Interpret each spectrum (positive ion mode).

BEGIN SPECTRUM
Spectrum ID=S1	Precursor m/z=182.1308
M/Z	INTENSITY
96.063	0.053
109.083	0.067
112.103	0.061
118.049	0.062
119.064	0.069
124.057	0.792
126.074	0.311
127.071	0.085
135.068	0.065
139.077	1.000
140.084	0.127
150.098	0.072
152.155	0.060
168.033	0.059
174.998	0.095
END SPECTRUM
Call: Neutral losses: C3H6 to 140.084. RT = 215 s

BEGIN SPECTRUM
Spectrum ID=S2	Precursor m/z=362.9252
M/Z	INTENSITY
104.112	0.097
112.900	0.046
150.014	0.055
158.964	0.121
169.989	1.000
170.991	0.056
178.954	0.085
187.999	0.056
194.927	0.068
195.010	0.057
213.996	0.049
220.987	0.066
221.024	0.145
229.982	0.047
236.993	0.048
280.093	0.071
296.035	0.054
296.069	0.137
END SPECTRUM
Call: Likely inorganic or metal-containing ion. A better scan would help confirm this. Confidence 0.78. RT = 15 s

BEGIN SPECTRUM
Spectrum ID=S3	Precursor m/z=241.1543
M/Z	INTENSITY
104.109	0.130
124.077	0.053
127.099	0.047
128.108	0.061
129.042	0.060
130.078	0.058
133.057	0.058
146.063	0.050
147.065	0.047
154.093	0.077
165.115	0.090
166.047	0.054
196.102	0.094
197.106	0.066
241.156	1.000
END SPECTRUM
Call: Composition C12H21N2O3+; not identified further. A better scan would help confirm this. RT = 27 s

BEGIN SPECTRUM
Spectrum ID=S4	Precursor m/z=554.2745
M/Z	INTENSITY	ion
148.007	1.000	C4H6NO3S+
155.082	0.090
184.073	0.106
213.095	0.097
225.108	0.102	C10H18NaO4+
375.223	0.126
381.265	0.132
393.237	0.149
411.240	0.166
411.259	0.178
412.256	0.122
417.307	0.092
429.262	0.317
430.242	0.109
482.228	0.191
483.238	0.119
518.253	0.230
536.251	0.160
END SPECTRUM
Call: Ion C26H45NNaO8S+, likely [M+Na]+ of C26H45NO8S; structure open. Likely class: Steroids and steroid derivatives. A better scan would help confirm this. Confidence 0.89. RT = 212 s

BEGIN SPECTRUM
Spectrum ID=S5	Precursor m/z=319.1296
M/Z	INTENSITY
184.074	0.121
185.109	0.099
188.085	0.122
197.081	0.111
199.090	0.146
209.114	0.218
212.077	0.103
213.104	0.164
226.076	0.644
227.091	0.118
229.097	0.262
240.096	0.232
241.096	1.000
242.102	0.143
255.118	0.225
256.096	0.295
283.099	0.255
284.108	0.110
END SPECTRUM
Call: Tentative composition C16H19N2O5+. This ion alone may not settle the call. RT = 200 s

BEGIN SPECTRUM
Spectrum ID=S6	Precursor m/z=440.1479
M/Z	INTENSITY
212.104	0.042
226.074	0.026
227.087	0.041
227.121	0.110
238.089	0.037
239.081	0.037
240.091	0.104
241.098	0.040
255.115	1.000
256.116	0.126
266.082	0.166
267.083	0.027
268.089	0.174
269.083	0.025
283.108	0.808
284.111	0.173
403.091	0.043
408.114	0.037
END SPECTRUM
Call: Ranked ion formulas (unconfirmed): C19H26N3O7S+, score 0.36. RT = 186 s

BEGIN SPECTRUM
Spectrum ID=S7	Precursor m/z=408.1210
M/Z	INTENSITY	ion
154.062	0.063	C6H8N3O2+
184.073	0.060
210.089	0.164
226.077	0.064
227.085	0.184	C10H15N2O2S+
227.120	0.220
238.090	0.140	C12H16NO2S+
240.090	0.268
241.100	0.222	C11H17N2O2S+
255.045	0.060
255.068	0.083	C12H15O4S+
255.109	1.000
256.113	0.365
266.083	0.133
268.084	0.303
283.107	0.555	C16H15N2O3+
284.097	0.066
294.170	0.073
END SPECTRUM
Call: Ion C18H22N3O6S+, likely [M+H]+ of C18H21N3O6S; structure open. Confidence 0.77. RT = 220 s

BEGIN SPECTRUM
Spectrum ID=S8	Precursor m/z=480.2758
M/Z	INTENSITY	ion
126.028	1.000
135.120	0.221
147.123	0.356
159.123	0.387
183.119	0.200	C11H19S+
185.135	0.278	C11H21S+
199.150	0.352	C12H23S+
208.066	0.480
209.134	0.240
225.164	0.212	C17H21+
227.147	0.260	C13H23OS+
227.179	0.308	C17H23+
255.116	0.328	C20H15+
285.126	0.325
297.122	0.341
319.242	0.317
337.252	0.315	C24H33O+
462.261	0.380
END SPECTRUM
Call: Composition C26H42NO5S+; not identified further. Likely class: Steroids and steroid derivatives. Confidence 0.95. RT = 230 s

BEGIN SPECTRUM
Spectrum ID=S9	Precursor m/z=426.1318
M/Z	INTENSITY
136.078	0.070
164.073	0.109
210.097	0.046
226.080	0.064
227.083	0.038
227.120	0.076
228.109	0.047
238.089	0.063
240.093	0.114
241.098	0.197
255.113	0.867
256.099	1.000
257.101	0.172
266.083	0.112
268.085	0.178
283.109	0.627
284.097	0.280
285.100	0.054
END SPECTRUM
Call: Ranked ion formulas (unconfirmed): C18H24N3O7S+, score 0.39. RT = 171 s

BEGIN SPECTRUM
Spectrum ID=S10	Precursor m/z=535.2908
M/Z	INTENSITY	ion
120.085	0.220
126.026	0.340
148.009	0.981
159.122	0.256
185.137	0.220	C11H21S+
209.133	0.213	C16H17+
211.151	0.266	C13H23S+
225.166	0.227	C14H25S+
251.180	0.459
337.254	0.375
347.273	0.405	C23H39S+
365.283	0.690	C23H41OS+
383.293	1.000
384.299	0.271
401.303	0.520
462.268	0.447
484.242	0.257
520.265	0.219
END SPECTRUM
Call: Ion C26H47O9S+, likely [M+H]+ of C26H46O9S; structure open. Likely class: Steroids and steroid derivatives. A better scan would help confirm this. Confidence 0.89. RT = 230 s.
Structure candidates for C26H46O9S [M+H]+, most likely first: CC(CCC(O)C(CO)OS(=O)(=O)O)C1CCC2C3C(O)CC4CC(O)CCC4(C)C3CC(O)C12C 0.17 | none of these 0.83

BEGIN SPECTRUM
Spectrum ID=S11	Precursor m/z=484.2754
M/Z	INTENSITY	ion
101.076	0.363
126.063	0.057
138.071	0.056
152.111	0.056
170.104	0.055
184.067	0.060
197.132	1.000	C15H17+
198.136	0.100
224.139	0.056	C11H18N3O2+
225.113	0.193
225.131	0.135
242.067	0.066
242.153	0.342	C16H20NO+
243.137	0.320	C16H19O2+
258.110	0.065
267.073	0.056	C10H11N4O5+
299.108	0.085
353.179	0.118	C16H25N4O5+
END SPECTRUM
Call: Tentative composition C22H38N5O7+. Confidence 0.52. RT = 211 s

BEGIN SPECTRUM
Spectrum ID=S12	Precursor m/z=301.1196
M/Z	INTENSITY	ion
105.075	0.154
184.069	0.133
185.140	0.137
198.079	0.210
210.095	0.134
211.095	0.240
212.098	0.171
213.106	0.509
226.073	0.650
227.080	0.158	C13H11N2O2+
227.118	0.325	C14H15N2O+
240.089	0.384
241.099	1.000	C14H13N2O2+
242.101	0.275
255.114	0.285	C15H15N2O2+
270.182	0.181
281.223	0.226
299.236	0.116
END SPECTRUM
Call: Ion C16H17N2O4+, likely [M+H]+ of C16H16N2O4; structure open. A better scan would help confirm this. Confidence 0.74. RT = 221 s.
Structure candidates for C16H16N2O4 [M+H]+, most likely first: C=CC1=C(C)C(=CC2=NC(=O)C(CCC(=O)O)=C2C)NC1=O 0.19 | CCC1(O)C(=O)OCc2c1cc1n(c2=O)CC2=CCCN=C21 0.05 | CCC1=C2Cn3c(cc4c(c3=O)COC(=O)C4O)C2=NCC1 0.05 | none of these 0.71

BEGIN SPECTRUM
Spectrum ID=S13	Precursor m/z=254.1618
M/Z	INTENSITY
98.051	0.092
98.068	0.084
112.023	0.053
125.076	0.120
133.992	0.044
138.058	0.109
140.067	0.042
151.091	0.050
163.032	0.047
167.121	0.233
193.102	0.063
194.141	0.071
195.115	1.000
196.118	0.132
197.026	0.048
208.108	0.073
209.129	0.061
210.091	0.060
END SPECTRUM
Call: Tentative composition C11H20N5O2+. A better scan would help confirm this. Much of the strong signal is not assigned to this ion. RT = 32 s

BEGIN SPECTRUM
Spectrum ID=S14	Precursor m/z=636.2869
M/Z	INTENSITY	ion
126.027	0.138
145.107	0.174
184.079	0.247
197.134	0.154
213.165	0.191
250.115	0.268
253.198	0.152	C16H29S+
269.187	0.157	C19H25O+
367.294	0.162
377.278	0.287
395.292	1.000	C27H39O2+
396.299	0.235	C19H42NO7+
413.302	0.359	C27H41O3+
502.299	0.535
503.302	0.164
504.304	0.275
520.315	0.417
521.305	0.210	C29H45O8+
END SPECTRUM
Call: Tentative composition C29H50NO10S2+. This ion alone may not settle the call. Confidence 0.66. RT = 232 s

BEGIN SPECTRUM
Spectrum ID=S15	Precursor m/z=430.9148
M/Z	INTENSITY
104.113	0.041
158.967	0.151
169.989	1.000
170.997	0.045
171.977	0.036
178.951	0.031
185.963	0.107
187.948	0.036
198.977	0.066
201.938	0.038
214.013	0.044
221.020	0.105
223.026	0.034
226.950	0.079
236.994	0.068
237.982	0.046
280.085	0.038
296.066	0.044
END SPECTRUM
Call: Likely inorganic or metal-containing ion. A better scan would help confirm this. Confidence 0.65. RT = 15 s

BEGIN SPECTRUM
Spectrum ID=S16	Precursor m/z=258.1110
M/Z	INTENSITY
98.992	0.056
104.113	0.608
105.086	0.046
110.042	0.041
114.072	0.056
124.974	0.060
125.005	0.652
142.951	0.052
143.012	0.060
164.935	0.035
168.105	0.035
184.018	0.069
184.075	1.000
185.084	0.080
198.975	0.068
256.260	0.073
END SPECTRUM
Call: Tentative composition C8H21NO6P+. A better scan would help confirm this. Much of the strong signal is not assigned to this ion. RT = 19 s

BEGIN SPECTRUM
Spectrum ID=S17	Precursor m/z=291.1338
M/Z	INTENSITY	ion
146.065	0.047
185.999	0.057
186.078	0.062
186.114	0.234	C9H16NO3+
211.126	0.110
214.114	0.228
218.109	0.057
227.120	0.482
228.127	0.182
244.117	0.069
245.130	0.353	C14H17N2O2+
246.131	0.096
247.151	0.079
255.092	0.084
273.045	0.052
273.124	1.000	C15H17N2O3+
274.129	0.347
END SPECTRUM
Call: Ion C15H19N2O4+, likely [M+H]+ of C15H18N2O4; structure open. A better scan would help confirm this. Confidence 0.77. RT = 121 s

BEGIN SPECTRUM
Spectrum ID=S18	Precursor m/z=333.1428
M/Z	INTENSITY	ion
184.069	0.138
199.124	0.095	C13H15N2+
212.095	0.092
226.072	0.080	C10H12NO5+
227.089	0.197
227.119	0.259	C14H15N2O+
228.111	0.086
230.095	0.088
240.091	0.244
241.102	0.144
242.106	0.065
255.115	1.000	C15H15N2O2+
256.111	0.203
273.127	0.204
283.089	0.067
283.108	0.071	C16H15N2O3+
301.132	0.069
331.207	0.085
END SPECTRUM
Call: Tentative composition C17H21N2O5+. This ion alone may not settle the call. Confidence 0.79. RT = 219 s

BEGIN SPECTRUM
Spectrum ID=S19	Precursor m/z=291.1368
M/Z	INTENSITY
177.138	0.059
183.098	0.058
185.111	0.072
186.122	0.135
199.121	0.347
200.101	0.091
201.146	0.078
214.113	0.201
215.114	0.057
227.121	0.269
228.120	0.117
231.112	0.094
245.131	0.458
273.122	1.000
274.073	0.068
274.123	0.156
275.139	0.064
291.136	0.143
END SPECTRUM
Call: Neutral losses: CH2O2 to 245.131, CH2O2 + H2O to 227.121. RT = 119 s

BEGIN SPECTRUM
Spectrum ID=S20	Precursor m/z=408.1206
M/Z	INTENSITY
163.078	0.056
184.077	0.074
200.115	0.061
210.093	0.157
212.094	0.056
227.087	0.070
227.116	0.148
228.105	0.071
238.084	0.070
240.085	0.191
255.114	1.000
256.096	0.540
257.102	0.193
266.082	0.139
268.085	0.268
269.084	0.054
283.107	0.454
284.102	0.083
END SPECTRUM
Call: Ranked ion formulas (unconfirmed): C18H22N3O6S+, score 0.43. RT = 173 s

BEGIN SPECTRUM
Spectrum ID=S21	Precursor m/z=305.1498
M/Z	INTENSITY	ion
172.104	0.091
185.110	0.073
186.115	0.195
199.125	0.194
211.130	0.043
213.105	0.046
214.107	0.238	C10H16NO4+
227.119	0.729	C14H15N2O+
228.123	0.176
255.113	0.139	C15H15N2O2+
258.142	0.035
259.142	0.263	C15H19N2O2+
260.147	0.097
273.124	0.454	C15H17N2O3+
274.127	0.099
287.140	1.000	C16H19N2O3+
288.140	0.145
305.151	0.277	C16H21N2O4+ precursor
END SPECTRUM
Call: Tentative composition C16H21N2O4+. Confidence 0.58. RT = 166 s

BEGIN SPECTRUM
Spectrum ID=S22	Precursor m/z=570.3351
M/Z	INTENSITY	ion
104.117	0.180
121.108	0.046
125.008	0.065	C2H5O6+
126.024	0.043
134.068	0.041
184.017	0.044	C7H7NO3P+
184.077	1.000
185.080	0.061
213.134	0.046
251.186	0.043	C12H27O5+
253.157	0.048
269.189	0.041
399.293	0.056
409.287	0.041	C24H42O3P+
516.193	0.121
534.325	0.065
552.332	0.057	C26H51NO9P+
554.212	0.046
END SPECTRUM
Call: Tentatively the lipid LPC 18:1;O3 (C26H52NO10P, [M+H]+). A better scan would help confirm this. Confidence 0.88. RT = 231 s

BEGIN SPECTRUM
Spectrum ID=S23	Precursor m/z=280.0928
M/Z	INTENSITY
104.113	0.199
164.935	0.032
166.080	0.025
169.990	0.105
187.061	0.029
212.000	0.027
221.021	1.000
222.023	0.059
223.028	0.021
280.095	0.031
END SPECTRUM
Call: Tentative composition C8H20NNaO6P+. A better scan would help confirm this. Much of the strong signal is not assigned to this ion. RT = 17 s

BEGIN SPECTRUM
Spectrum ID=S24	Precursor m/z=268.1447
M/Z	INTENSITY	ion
150.051	0.017
161.071	0.018	C9H9N2O+
177.065	0.025
187.088	0.045	C11H11N2O+
196.061	0.028
212.089	0.025
213.085	0.029
214.099	0.019	C12H12N3O+
226.100	0.107
227.107	0.070
228.116	0.019
240.111	0.021	C14H14N3O+
241.121	0.017
252.123	0.027
253.123	0.122
254.123	0.033
255.130	0.027
268.146	1.000	C16H18N3O+ precursor
END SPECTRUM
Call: Tentative composition C16H18N3O+. Confidence 0.53. RT = 156 s

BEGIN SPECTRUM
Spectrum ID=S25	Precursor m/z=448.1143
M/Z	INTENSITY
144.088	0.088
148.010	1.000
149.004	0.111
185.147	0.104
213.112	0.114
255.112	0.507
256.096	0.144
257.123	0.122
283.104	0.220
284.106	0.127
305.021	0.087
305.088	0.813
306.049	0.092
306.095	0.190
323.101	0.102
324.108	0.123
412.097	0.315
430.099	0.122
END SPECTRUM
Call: Neutral losses: 2 H2O to 412.097. Ranked ion formulas (unconfirmed): C20H22N3O7S+, score 0.10. RT = 172 s

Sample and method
Source given for the study: animalia
MS platform: maXis
Preparation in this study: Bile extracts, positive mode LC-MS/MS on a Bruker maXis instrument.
Method: positive mode LC-MS/MS, maXis
Material: bile
Title: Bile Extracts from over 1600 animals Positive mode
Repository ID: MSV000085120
